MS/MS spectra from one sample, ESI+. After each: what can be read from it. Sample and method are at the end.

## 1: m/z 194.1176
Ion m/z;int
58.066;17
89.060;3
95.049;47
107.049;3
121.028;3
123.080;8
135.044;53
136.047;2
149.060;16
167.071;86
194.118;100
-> Ion C11H16NO2+, likely [M+H]+ of C11H15NO2; structure open. Confidence 0.74. Eluted at 3.9 min.
Assigned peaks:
- 58.066 = C3H8N+ (loss of C8H8O2)
- 95.049 = C6H7O+ (loss of C5H9NO)
- 123.080 = C8H11O+ (loss of C3H5NO)
- 135.044 = C8H7O2+ (loss of C3H9N)
- 149.060 = C9H9O2+ (loss of C2H7N)
- 194.118 = C11H16NO2+ (precursor)

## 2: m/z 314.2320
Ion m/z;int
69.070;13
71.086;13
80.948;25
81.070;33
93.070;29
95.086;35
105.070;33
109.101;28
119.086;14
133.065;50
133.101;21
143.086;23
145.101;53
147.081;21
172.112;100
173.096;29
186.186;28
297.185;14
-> Ion formula C17H32NO4+; adduct and structure open. A better scan would help confirm this. Confidence 0.92. Eluted at 4.0 min.
Assigned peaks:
- 69.070 = C5H9+
- 71.086 = C5H11+
- 81.070 = C6H9+
- 93.070 = C7H9+
- 95.086 = C7H11+
- 105.070 = C8H9+
- 109.101 = C8H13+
- 119.086 = C9H11+ (loss of C8H21NO4)
- 133.065 = C9H9O+ (loss of C8H23NO3)
- 133.101 = C10H13+ (loss of C7H19NO4)
- 143.086 = C11H11+ (loss of C6H21NO4)
- 145.101 = C11H13+ (loss of C6H19NO4)
- 147.081 = C10H11O+ (loss of C7H21NO3)
- 172.112 = C12H14N+ (loss of C5H18O4)
- 186.186 = C11H24NO+ (loss of C6H8O3)

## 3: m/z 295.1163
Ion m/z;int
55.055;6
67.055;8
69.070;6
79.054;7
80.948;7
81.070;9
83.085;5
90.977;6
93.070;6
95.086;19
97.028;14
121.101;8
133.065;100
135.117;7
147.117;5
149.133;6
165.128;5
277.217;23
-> Tentative composition C13H20NaO6+. Another ion of the same compound would help confirm this. Confidence 0.59. Eluted at 3.9 min.
Assigned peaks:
- 55.055 = C4H7+
- 67.055 = C5H7+
- 69.070 = C5H9+
- 79.054 = C6H7+
- 81.070 = C6H9+
- 83.085 = C6H11+
- 93.070 = C7H9+
- 95.086 = C7H11+
- 97.028 = C5H5O2+ (loss of C8H15NaO4)
- 121.101 = C9H13+ (loss of C4H7NaO6)
- 133.065 = C9H9O+ (loss of C4H11NaO5)
- 135.117 = C10H15+ (loss of C3H5NaO6)
- 147.117 = C11H15+ (loss of C2H5NaO6)
- 149.133 = C11H17+ (loss of C2H3NaO6)
- 165.128 = C11H17O+ (loss of C2H3NaO5)

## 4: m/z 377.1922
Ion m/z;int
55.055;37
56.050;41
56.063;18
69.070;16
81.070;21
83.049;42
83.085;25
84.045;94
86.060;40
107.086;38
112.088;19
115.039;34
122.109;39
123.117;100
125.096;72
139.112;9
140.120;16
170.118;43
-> Tentative composition C19H30NaO6+. A better scan would help confirm this. Confidence 0.73. Eluted at 3.9 min.
Assigned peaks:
- 55.055 = C4H7+
- 69.070 = C5H9+
- 81.070 = C6H9+
- 83.049 = C5H7O+
- 83.085 = C6H11+
- 107.086 = C8H11+
- 115.039 = C5H7O3+
- 123.117 = C9H15+
- 125.096 = C8H13O+
- 139.112 = C9H15O+

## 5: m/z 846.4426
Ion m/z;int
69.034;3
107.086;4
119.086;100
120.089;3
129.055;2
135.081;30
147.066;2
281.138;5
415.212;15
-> Tentative composition C48H64NO12+. Another ion of the same compound would help confirm this. Confidence 0.71. Eluted at 3.9 min.
Assigned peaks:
- 107.086 = C8H11+
- 119.086 = C9H11+
- 135.081 = C9H11O+
- 281.138 = C15H21O5+
- 415.212 = C24H31O6+

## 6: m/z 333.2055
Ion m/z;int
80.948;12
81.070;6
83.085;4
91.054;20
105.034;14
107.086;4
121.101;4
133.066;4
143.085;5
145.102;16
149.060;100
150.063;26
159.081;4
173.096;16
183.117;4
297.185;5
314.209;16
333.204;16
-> Tentative composition C20H29O4+. Confidence 0.81. Eluted at 4.0 min.
Assigned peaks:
- 81.070 = C6H9+
- 91.054 = C7H7+
- 105.034 = C7H5O+
- 121.101 = C9H13+
- 133.066 = C9H9O+
- 143.085 = C11H11+ (loss of C9H18O4)
- 145.102 = C11H13+ (loss of C9H16O4)
- 149.060 = C9H9O2+ (loss of C11H20O2)
- 159.081 = C11H11O+ (loss of C9H18O3)
- 173.096 = C12H13O+ (loss of C8H16O3)
- 183.117 = C14H15+ (loss of C6H14O4)
- 297.185 = C20H25O2+ (loss of 2 H2O)
- 333.204 = C20H29O4+ (precursor)

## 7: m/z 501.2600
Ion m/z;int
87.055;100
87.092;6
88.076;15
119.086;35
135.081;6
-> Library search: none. Candidate ion formulas, none certain: C27H37N2O7+ 0.62. Under C27H37N2O7+: fragment formulas: 135.081 C9H11O+, 119.086 C9H11+, 88.076 C4H10NO+, 87.092 C4H11N2+, 87.055 C3H7N2O+. Eluted at 3.9 min.

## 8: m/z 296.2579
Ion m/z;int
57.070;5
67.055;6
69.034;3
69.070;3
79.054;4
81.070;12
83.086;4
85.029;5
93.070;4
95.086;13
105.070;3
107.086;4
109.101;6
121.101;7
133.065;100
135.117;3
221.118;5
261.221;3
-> Tentative composition C18H34NO2+. A better scan would help confirm this. Confidence 0.88. Eluted at 3.8 min.
Assigned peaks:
- 57.070 = C4H9+
- 67.055 = C5H7+
- 81.070 = C6H9+
- 85.029 = C4H5O2+
- 93.070 = C7H9+
- 95.086 = C7H11+
- 107.086 = C8H11+ (loss of C10H23NO2)
- 109.101 = C8H13+ (loss of C10H21NO2)
- 121.101 = C9H13+ (loss of C9H21NO2)
- 133.065 = C9H9O+ (loss of C9H25NO)
Chance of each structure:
- 2-aminooctadeca-9,12-dienoic acid, CCCCCC=CCC=CCCCCCCC(N)C(=O)O as [M+H]+ 0.17
- CCCCCCC=CCCCCCCCC(O)C(N)C(=O)O as [M+H-H2O]+ (in silico) 0.03
- 2-amino-12-hydroxyoctadec-9-enoic acid, CCCCCCC(O)CC=CCCCCCCC(N)C(=O)O as [M+H-H2O]+ 0.03
- something else 0.77

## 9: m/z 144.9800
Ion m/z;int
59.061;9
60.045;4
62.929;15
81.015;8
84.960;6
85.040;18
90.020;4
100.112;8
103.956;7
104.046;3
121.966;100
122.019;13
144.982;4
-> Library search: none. No confident formula. Eluted at 3.9 min.

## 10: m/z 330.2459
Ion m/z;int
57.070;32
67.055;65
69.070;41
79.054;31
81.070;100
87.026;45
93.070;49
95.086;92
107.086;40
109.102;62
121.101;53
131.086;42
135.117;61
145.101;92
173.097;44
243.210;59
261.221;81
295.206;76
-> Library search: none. Candidate ion formulas, none certain: C18H36NO2S+ 0.37. Low-mass fragments fit 121.101 C9H13+, 109.102 C8H13+, 107.086 C8H11+, 95.086 C7H11+, 93.070 C7H9+, 81.070 C6H9+, 79.054 C6H7+, 69.070 C5H9+, 67.055 C5H7+, 57.070 C4H9+. Eluted at 4.0 min.

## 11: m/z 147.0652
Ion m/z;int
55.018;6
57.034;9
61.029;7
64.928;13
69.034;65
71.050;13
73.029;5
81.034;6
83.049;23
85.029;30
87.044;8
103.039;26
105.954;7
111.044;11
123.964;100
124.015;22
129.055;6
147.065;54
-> Ion formula C6H11O4+; adduct and structure open. Confidence 1.00. Eluted at 4.0 min.
Assigned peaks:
- 55.018 = C3H3O+ (loss of C3H8O3)
- 57.034 = C3H5O+ (loss of C3H6O3)
- 61.029 = C2H5O2+ (loss of C4H6O2)
- 69.034 = C4H5O+ (loss of C2H6O3)
- 71.050 = C4H7O+ (loss of C2H4O3)
- 73.029 = C3H5O2+ (loss of C3H6O2)
- 81.034 = C5H5O+ (loss of CH6O3)
- 83.049 = C5H7O+ (loss of CH2O2 + H2O)
- 85.029 = C4H5O2+ (loss of C2H6O2)
- 87.044 = C4H7O2+ (loss of C2H4O2)
- 103.039 = C4H7O3+ (loss of C2H4O)
- 111.044 = C6H7O2+ (loss of 2 H2O)
- 129.055 = C6H9O3+ (loss of H2O)
- 147.065 = C6H11O4+ (precursor)
Chance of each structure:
- Isosorbide, OC1COC2C(O)COC12 as [M+H]+ 0.21
- 1,5-anhydro-glucitol, OCC1OCC(O)C(O)C1O as [M+H-H2O]+ 0.08
- Arabino-2-deoxyhexose, OCC1OC(O)CC(O)C1O as [M+H-H2O]+ 0.07
- 2-[(1R)-1,2-dihydroxyethyl]oxolane-3,4-diol, OCC(O)C1OCC(O)C1O as [M+H-H2O]+ 0.05
- 5-[(1R)-1,2-dihydroxyethyl]oxolane-2,4-diol, OCC(O)C1OC(O)CC1O as [M+H-H2O]+ 0.03
- something else 0.56

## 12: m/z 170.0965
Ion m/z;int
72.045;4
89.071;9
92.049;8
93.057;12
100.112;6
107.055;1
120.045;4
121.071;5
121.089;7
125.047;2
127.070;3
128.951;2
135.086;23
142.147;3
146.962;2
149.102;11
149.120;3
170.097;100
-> Ion formula C12H12N+; adduct and structure open. A better scan would help confirm this. Eluted at 4.0 min.

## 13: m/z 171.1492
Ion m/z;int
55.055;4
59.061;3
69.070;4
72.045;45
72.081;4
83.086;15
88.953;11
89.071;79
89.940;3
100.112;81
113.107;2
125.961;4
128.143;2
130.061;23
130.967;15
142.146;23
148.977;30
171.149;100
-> Ion C9H19N2O+, likely [M+H]+ of C9H18N2O; structure open. Confidence 0.90. Eluted at 4.0 min.
Assigned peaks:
- 55.055 = C4H7+ (loss of C5H12N2O)
- 69.070 = C5H9+ (loss of C4H10N2O)
- 72.045 = C3H6NO+ (loss of C6H13N)
- 72.081 = C4H10N+ (loss of C5H9NO)
- 83.086 = C6H11+ (loss of C3H8N2O)
- 89.071 = C3H9N2O+ (loss of C6H10)
- 100.112 = C6H14N+ (loss of C3H5NO)
- 171.149 = C9H19N2O+ (precursor)
Chance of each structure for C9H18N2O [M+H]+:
- 3-Cyclohexyl-1,1-dimethylurea, CN(C)C(=O)NC1CCCCC1 0.32
- 1-Cyclohexyl-3-ethylurea, CCNC(=O)NC1CCCCC1 0.04
- something else 0.64

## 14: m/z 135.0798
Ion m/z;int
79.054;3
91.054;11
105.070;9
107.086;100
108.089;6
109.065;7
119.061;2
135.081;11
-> Ion C9H11O+, likely [M+H]+ of C9H10O; structure open. Likely class: Benzene and substituted derivatives. Confidence 0.88. Eluted at 3.8 min.
Assigned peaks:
- 91.054 = C7H7+ (loss of C2H4O)
- 105.070 = C8H9+ (loss of CH2O)
- 107.086 = C8H11+ (loss of CO)
- 109.065 = C7H9O+ (loss of C2H2)
- 135.081 = C9H11O+ (precursor)
Chance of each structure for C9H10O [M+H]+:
- 3,4-Dimethylbenzaldehyde, Cc1ccc(C=O)cc1C 0.15
- 2,4-Dimethylbenzaldehyde, Cc1ccc(C=O)c(C)c1 0.07
- 3,5-Dimethylbenzaldehyde, Cc1cc(C)cc(C=O)c1 0.04
- something else 0.74

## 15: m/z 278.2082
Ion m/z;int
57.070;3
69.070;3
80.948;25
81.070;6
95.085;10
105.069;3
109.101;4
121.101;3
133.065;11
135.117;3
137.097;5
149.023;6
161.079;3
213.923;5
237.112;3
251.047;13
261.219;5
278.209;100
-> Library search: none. No confident formula. Low-mass fragments fit 109.101 C8H13+, 95.085 C7H11+, 81.070 C6H9+, 69.070 C5H9+, 57.070 C4H9+. Eluted at 3.8 min.

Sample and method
Source given for the study: environmental samples
Instrument: Q Exactive
Preparation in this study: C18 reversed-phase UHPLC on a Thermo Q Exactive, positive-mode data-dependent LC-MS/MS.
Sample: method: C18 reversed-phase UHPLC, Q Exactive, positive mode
Project: EMP 500 Metabolomics
Repository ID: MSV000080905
